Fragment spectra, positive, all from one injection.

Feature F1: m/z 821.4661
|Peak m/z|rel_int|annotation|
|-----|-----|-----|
|87.0429|29|C4H7O2+|
|117.0911|59|C6H13O2+|
|151.1144|30||
|165.1277|31|C11H17O+|
|218.1955|30||
|221.2084|30||
|265.0277|30||
|283.1717|37||
|317.1691|29||
|323.2605|46||
|325.2814|30||
|337.0144|101|C12H10NaO10+|
|353.0163|39||
|354.0150|31||
|355.0291|488|C14H11O11+|
|356.0331|108||
|365.1387|36|C22H21O5+|
|373.0330|38||
|409.0719|35|C16H18NaO11+|
|411.0886|64|C16H20NaO11+|
|429.1039|55||
|429.3597|40||
|430.0931|42||
|467.1580|38||
|486.1738|53|C22H30O12+•|
|491.3421|34||
|541.2234|62|C24H38NaO12+|
|542.2283|35||
|679.4624|28|C35H67O12+|
|767.4127|27|C38H64NaO14+ (loss of C4H6)|
|817.0679|58||
|817.5273|34||
|818.0612|46||
|818.5776|39||
|819.5699|44||
|821.4672|1000|precursor|
-> Tentative composition C42H70NaO14+. A better scan would help confirm this. RT = 608 s

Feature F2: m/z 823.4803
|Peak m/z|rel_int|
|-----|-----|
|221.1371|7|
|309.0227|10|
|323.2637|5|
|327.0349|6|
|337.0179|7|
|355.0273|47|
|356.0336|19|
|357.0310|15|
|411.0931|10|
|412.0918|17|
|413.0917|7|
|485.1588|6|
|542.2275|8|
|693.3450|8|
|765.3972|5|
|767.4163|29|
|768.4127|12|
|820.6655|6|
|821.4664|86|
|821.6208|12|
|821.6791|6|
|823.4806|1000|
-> Tentative composition C42H72NaO14+. A better scan would help confirm this. RT = 609 s

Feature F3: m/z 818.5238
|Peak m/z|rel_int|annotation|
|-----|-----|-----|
|309.0236|45|C13H9O9+|
|337.0227|51||
|355.0280|1000|C14H11O11+|
|356.0308|191||
|373.0379|75|C14H13O12+|
|411.0916|179|C18H19O11+|
|429.1042|97||
|467.1562|93||
|485.1630|47||
|541.2217|81||
|597.2869|50||
|815.0541|42||
|815.5597|227||
|816.0592|297||
|816.5699|217||
-> Tentative composition C42H76NO14+. Another ion of the same compound would help confirm this. RT = 611 s

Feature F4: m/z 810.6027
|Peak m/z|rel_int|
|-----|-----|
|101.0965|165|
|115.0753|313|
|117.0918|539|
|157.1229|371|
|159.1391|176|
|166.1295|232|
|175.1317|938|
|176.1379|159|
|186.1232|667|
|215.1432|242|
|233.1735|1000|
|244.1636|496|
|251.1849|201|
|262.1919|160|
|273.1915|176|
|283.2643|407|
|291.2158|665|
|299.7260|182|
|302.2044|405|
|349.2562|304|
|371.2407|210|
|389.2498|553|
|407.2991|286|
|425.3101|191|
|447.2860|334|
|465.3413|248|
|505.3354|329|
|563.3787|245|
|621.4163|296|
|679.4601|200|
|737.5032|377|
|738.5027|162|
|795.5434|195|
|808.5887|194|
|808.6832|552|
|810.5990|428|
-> Tentative composition C46H85NO8P+. A better scan would help confirm this. RT = 602 s

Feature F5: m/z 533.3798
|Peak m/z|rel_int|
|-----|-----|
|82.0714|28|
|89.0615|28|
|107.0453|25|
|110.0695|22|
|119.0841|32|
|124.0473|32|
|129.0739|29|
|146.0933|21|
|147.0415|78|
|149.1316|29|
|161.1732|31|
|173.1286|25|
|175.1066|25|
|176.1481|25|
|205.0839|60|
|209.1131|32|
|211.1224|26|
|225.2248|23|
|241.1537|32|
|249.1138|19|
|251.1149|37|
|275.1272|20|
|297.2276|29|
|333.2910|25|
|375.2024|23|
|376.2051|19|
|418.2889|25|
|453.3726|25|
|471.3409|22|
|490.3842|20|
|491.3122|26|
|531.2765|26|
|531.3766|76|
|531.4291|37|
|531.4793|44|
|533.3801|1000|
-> Tentative composition C30H54NaO6+. Another ion of the same compound would help confirm this. RT = 598 s

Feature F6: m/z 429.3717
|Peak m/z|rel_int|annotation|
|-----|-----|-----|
|81.0716|203||
|91.0542|98|C7H7+|
|95.0858|161|C7H11+|
|105.0681|113||
|107.0840|209||
|109.0975|108||
|121.1015|236|C9H13+|
|123.0789|83||
|123.1175|93|C9H15+|
|127.0746|116|C7H11O2+|
|131.0833|117||
|133.1010|200|C10H13+|
|135.0806|99|C9H11O+|
|135.1154|384|C10H15+|
|137.1342|111||
|145.0982|133||
|147.1168|238|C11H15+|
|149.1314|191|C11H17+|
|157.1018|326||
|159.1160|134|C12H15+|
|161.0960|203|C11H13O+|
|161.1315|109|C12H17+|
|171.1160|83|C13H15+|
|173.1311|187|C13H17+|
|175.1118|640|C12H15O+|
|189.1262|155|C13H17O+|
|201.1306|88||
|203.1423|86|C14H19O+|
|211.1480|156|C16H19+|
|213.1656|118||
|229.1575|98|C16H21O+|
|253.1923|88||
|393.3470|131||
|411.3598|395|C29H47O+ (loss of H2O)|
|412.3677|123|C29H48O+•|
|429.3702|1000|precursor|
-> [M+H]+ of C29H48O2; a weak lead is CCC(CCC(C)C1CCC2C3C(=O)C=C4CC(O)CCC4(C)C3CCC12C)C(C)C or something close to it. Class: Steroids and steroid derivatives. RT = 609 s.
Possible structures for C29H48O2 [M+H]+ (probability): CCC(CCC(C)C1CCC2C3C(=O)C=C4CC(O)CCC4(C)C3CCC12C)C(C)C, p=0.24; 6alpha-hydroxystigmast-4-en-3-one, CCC(CCC(C)C1CCC2C3CC(O)C4=CC(=O)CCC4(C)C3CCC12C)C(C)C, p=0.10; CCC(CCC(C)C1CCC2C3C(C=O)=C4CC(O)CCC4(C)C3CCC12C)C(C)C, p=0.05; other, p=0.61

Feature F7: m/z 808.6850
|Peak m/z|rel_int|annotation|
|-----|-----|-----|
|85.0981|66||
|117.0899|71|C6H13O2+|
|125.1306|53||
|133.0818|51||
|146.9837|72||
|147.1168|100|C11H15+|
|175.1300|126||
|184.8926|52||
|195.1266|77||
|203.1828|77||
|233.1707|181||
|253.2565|56||
|262.1989|56||
|283.2618|1000|C18H35O2+|
|284.2679|291||
|309.2365|60||
|309.2749|66||
|324.1932|77||
|337.1009|82||
|366.1409|55||
|389.2450|72||
|413.3754|88|C29H49O+|
|448.3205|59||
|471.3478|52||
|491.3678|76||
|611.4860|52||
|621.4305|65||
|719.5229|56||
|751.5137|64||
|789.5292|58||
|805.4583|76||
|805.5349|79||
|805.5812|102||
|806.5201|59||
|806.5668|162||
|808.6871|220|precursor|
-> [M+NH4]+ of C45H90O10; a weak lead is CCCCCCCCCCCCCCCC(=O)OCCOCCOCCOCCOCCOCCOCCOCCOCCCCCCCCCCCCC or something close to it. A better scan would help confirm this. RT = 597 s.
Possible structures for C45H90O10 [M+NH4]+ (probability): CCCCCCCCCCCCCCCC(=O)OCCOCCOCCOCCOCCOCCOCCOCCOCCCCCCCCCCCCC, p=0.58; other, p=0.42

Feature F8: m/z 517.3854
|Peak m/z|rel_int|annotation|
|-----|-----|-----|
|119.0843|89|C9H11+|
|231.0976|92|C12H16NaO3+|
|233.1131|1000|C12H18NaO3+|
|234.1161|186||
|235.1280|169||
|255.2234|53||
|261.1486|102|C16H21O3+|
|262.1492|47||
|515.3802|72||
|517.3843|384||
-> Tentative composition C30H54NaO5+. Another ion of the same compound would help confirm this. RT = 619 s

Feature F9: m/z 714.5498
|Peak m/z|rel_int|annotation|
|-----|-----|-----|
|85.0291|43|C4H5O2+|
|97.0988|81||
|121.1022|41||
|135.1159|53|C10H15+|
|189.1098|129||
|227.1274|267|C12H19O4+|
|228.1416|65||
|233.2221|123||
|245.2215|72||
|250.2545|53||
|254.2500|57||
|262.2517|1000|C18H32N+|
|263.2506|124||
|264.2550|67||
|272.2542|137||
|280.2642|127|C18H34NO+|
|281.2621|60||
|397.2207|154||
|401.2337|73||
|403.2443|86||
|415.2388|100||
|416.2339|43||
|504.4743|94|C33H62NO2+|
|509.3673|50|C26H53O9+|
|511.3965|163|C30H55O6+|
|512.4047|96||
|516.4672|267|C38H60+•|
|517.4807|122|C31H65O5+|
|518.4774|43|C30H64NO5+|
|534.4879|179|C34H64NO3+|
|643.5256|49||
|681.4893|91||
|697.5315|52||
|711.4595|51||
|711.5234|90||
|712.5416|95||
-> Likely the lipid HexCer 34:2;O3 (C40H75NO9, [M+H]+). RT = 604 s

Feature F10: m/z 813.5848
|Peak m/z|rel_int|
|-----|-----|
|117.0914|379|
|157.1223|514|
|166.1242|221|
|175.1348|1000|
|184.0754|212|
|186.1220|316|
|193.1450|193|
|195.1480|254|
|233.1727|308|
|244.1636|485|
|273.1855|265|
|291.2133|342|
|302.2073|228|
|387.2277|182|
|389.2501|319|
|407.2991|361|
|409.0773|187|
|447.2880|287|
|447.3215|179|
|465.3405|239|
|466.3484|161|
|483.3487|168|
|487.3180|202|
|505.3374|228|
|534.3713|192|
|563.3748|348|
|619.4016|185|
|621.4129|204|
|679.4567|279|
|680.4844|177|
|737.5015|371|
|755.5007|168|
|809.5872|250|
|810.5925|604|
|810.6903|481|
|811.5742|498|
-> Low-mass fragments fit 157.1223 C9H17O2+, 117.0914 C6H13O2+. RT = 599 s

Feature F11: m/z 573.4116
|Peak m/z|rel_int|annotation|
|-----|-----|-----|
|315.1581|46||
|317.1718|1000|C17H26NaO4+|
|318.1734|191||
|319.1813|92||
|573.4108|177|precursor|
-> Ion C33H58NaO6+, likely [M+Na]+ of C33H58O6; structure open. RT = 612 s

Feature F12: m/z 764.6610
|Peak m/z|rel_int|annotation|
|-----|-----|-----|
|105.0686|53|C8H9+|
|115.0738|45||
|121.1023|41||
|131.0657|43||
|149.1361|44||
|151.1140|57||
|177.1114|60||
|283.2633|1000|C18H35O2+|
|284.2653|267||
|285.2703|50||
|337.1024|295||
|338.1000|102||
|365.1290|49||
|447.2783|48||
|487.3350|56||
|563.3815|59||
|617.4554|40||
|761.5280|114||
|762.5474|99||
|762.6304|43||
|764.6661|135|precursor|
-> Tentative composition C43H90NO9+. A better scan would help confirm this. RT = 614 s.
Possible structures for C43H86O9 [M+NH4]+ (probability): CCCCCCCCCCCCCCCC(=O)OCCOCCOCCOCCOCCOCCOCCOCCCCCCCCCCCCC, p=0.34; other, p=0.66

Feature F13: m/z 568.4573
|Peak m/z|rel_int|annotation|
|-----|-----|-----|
|89.0708|88||
|105.0684|102||
|107.0847|161|C8H11+|
|109.0657|71||
|109.1003|148|C8H13+|
|125.0604|82||
|125.0961|233|C8H13O+|
|131.0851|85|C10H11+|
|139.0743|205|C8H11O2+|
|150.1017|88||
|151.0725|247||
|151.1103|141||
|153.0918|206||
|155.0884|94||
|161.0949|81|C11H13O+|
|167.1072|441||
|168.1306|76||
|169.0988|77||
|183.1003|306|C10H15O3+|
|189.1319|80||
|195.1011|1000|C11H15O3+|
|213.1117|114|C11H17O4+|
|239.1337|77||
|259.1676|400|C17H23O2+|
|275.1594|143||
|277.1361|75||
|277.1819|81||
|283.2813|99||
|295.1903|240|C17H27O4+|
|315.1613|108||
|321.2408|80|C20H33O3+|
|423.3552|90||
|453.3519|80||
|511.3773|195||
|565.4740|149||
|566.4791|130||
-> Ion C33H62NO6+, likely [M+NH4]+ of C33H58O6; structure open. A better scan would help confirm this. RT = 611 s

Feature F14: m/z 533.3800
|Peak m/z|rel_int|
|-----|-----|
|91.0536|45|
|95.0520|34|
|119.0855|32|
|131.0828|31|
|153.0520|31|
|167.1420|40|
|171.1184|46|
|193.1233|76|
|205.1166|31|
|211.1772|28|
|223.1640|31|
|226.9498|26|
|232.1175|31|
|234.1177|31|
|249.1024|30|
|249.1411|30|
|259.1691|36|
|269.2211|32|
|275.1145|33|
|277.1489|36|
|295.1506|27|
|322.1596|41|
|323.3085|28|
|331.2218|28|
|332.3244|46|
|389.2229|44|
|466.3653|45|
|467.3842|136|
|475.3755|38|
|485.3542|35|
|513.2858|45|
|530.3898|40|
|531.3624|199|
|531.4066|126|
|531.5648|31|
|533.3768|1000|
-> Low-mass fragments fit 119.0855 C9H11+, 91.0536 C7H7+. RT = 606 s

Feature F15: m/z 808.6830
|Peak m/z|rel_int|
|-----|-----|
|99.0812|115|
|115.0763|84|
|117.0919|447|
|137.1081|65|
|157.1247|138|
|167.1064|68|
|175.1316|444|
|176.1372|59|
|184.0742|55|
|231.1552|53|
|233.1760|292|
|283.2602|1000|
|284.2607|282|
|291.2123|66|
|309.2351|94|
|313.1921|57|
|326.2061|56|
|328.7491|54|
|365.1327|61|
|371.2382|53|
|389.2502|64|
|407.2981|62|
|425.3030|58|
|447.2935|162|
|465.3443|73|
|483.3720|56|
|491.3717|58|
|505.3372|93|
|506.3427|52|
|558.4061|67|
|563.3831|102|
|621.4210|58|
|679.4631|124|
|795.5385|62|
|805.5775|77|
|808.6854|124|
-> Tentative composition C45H94NO10+. A better scan would help confirm this. RT = 601 s

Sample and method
Organism or sample type: Homo sapiens
Mass spectrometer: maXis
Study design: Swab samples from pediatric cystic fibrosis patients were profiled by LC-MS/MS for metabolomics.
Method: maXis LC-MS/MS
Clinical group: pediatric cystic fibrosis
Project: Pediatric CF samples
Tags: Cystic fibrosis, pediatric
Accession: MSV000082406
